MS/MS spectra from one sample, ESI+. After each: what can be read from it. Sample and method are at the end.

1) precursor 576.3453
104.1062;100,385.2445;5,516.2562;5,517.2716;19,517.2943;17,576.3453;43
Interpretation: Neutral losses: C3H9N to 517.2716. Low-mass fragments fit 104.1062 C5H14NO+. Possible markers: 104.1062 (choline). Retention time: 12.0 min.

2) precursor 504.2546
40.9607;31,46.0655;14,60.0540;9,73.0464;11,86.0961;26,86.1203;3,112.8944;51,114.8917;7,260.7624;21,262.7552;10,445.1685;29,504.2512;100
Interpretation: Low-mass fragments fit 86.0961 C5H12N+, 46.0655 C2H8N+. Possible markers: 86.0961 (leucine or isoleucine immonium). Retention time: 12.1 min.

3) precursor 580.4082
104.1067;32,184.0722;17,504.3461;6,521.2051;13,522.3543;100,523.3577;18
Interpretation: Ion formula probably C28H59N3O7P+. Confidence 0.74. Retention time: 12.1 min.
Peaks:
  104.1067 C5H14NO+
  504.3461 C26H51NO6P+ (C2H8N2O lost)
  522.3543 C26H53NO7P+ (C2H6N2 lost)

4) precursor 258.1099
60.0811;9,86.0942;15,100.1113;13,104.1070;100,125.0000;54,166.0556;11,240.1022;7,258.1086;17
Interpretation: Formula candidates: C8H21NO6P+, score 0.74; C10H21KNO4+, score 0.21. Under C8H21NO6P+: main product ions: 125.0000 C2H6O4P+, 104.1070 C5H14NO+, 100.1113 C6H14N+, 60.0811 C3H10N+. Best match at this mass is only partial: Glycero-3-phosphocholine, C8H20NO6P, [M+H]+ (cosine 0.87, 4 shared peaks). Retention time: 12.2 min.

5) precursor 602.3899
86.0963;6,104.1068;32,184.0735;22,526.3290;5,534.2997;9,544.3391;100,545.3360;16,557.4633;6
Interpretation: Ion formula probably C28H58N3NaO7P+. This ion alone may not settle the call. Confidence 0.72. Retention time: 12.2 min.
Peaks:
  86.0963 C5H12N+
  104.1068 C5H14NO+
  526.3290 C26H50NNaO6P+ (C2H8N2O lost)
  544.3391 C26H52NNaO7P+ (C2H6N2 lost)

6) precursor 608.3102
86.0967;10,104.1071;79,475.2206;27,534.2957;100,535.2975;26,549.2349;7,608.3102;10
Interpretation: Ion formula probably C30H52KNO7P+. Confidence 0.61. Retention time: 12.2 min.
Peaks:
  86.0967 C5H12N+
  104.1071 C5H14NO+
  549.2349 C27H43KO7P+ (C3H9N lost)
  608.3102 C30H52KNO7P+ precursor

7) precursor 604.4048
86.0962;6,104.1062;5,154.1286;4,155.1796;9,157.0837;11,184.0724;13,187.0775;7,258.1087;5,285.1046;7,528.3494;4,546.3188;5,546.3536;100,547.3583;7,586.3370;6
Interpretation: Low-mass fragments fit 155.1796 C11H23+, 104.1062 C5H14NO+, 86.0962 C5H12N+. Retention time: 12.2 min.

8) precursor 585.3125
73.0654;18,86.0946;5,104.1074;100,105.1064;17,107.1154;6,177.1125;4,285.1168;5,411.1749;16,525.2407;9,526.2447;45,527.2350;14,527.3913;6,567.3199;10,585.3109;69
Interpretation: Low-mass fragments fit 104.1074 C5H14NO+, 73.0654 C4H9O+. Possible markers: 104.1074 (choline). Retention time: 12.3 min.

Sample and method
Source: Homo sapiens
Mass spectrometer: 6545 Q-TOF LC/MS
This injection: dose: 10 uL injection
Dataset: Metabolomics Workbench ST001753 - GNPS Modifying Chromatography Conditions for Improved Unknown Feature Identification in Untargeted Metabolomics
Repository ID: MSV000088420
